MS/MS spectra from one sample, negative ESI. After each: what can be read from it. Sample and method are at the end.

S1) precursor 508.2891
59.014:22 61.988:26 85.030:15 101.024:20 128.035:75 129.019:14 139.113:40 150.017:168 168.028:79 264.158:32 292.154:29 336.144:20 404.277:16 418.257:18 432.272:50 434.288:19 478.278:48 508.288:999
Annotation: Precursor loses CH2O to 478.278. Low-mass fragments fit 139.113 C9H15O-, 129.019 C5H5O4-, 128.035 C5H6NO3-, 101.024 C4H5O3-, 85.030 C4H5O2-, 59.014 C2H3O2-. No confident formula. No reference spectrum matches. CE 27.5.

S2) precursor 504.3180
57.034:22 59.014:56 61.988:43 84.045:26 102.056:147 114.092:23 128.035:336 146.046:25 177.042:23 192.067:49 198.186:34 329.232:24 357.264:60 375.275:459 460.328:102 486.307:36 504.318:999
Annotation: Precursor loses CO2 to 460.328, C5H7NO3 to 375.275. Fragment formulas: 375.275 C20H39O6-, 128.035 C5H6NO3-. Tentative composition C25H46NO9-. CE 27.5.

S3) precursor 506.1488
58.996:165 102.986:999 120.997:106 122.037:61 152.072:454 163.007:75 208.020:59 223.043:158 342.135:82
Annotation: Low-mass fragments fit 152.072 C8H10NO2-. Ranked ion formulas (unconfirmed): C24H28NO9S- 0.81. Top candidate: [M-H]- of C24H29NO9S. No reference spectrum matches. CE 27.5.

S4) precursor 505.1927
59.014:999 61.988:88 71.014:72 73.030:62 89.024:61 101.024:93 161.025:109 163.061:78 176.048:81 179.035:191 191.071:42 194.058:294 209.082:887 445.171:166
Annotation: Precursor loses C2H4O2 to 445.171. Fragment formulas: 209.082 C11H13O4-, 179.035 C9H7O4-, 59.014 C2H3O2-. [M+CH3COO]- of C20H30O11; a weak lead is COc1cc(C=CCO)cc(OC)c1OC(CO)COC1OC(CO)C(O)C(O)C1O or something close to it. CE 27.5.
Chance of each structure for C20H30O11 [M+CH3COO]-: COc1cc(C=CCO)cc(OC)c1OC(CO)COC1OC(CO)C(O)C(O)C1O: 0.59; something else: 0.41

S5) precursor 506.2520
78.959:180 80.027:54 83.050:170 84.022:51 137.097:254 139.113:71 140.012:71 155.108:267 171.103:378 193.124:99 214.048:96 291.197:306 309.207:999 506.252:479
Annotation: Fragment formulas: 309.207 C18H29O4-, 171.103 C9H15O3-. A weak lead: LPE 18:3;O2, C23H42NO9P, [M-H]-. CE 27.5.

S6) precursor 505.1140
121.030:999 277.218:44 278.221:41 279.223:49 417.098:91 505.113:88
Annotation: Fragment formulas: 417.098 C24H17O7-, 121.030 C7H5O2-. Tentative composition C27H21O10-. CE 27.5.

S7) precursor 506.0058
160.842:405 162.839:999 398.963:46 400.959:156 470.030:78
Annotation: Likely inorganic or metal-containing ion. CE 27.5.

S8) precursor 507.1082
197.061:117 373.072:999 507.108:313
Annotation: Ranked ion formulas (unconfirmed): C22H23N2O10S- 0.71. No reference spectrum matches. CE 27.5.

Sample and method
Species named by the depositors: Sagittaria trifolia
Acquired on: Q Exactive
Dataset: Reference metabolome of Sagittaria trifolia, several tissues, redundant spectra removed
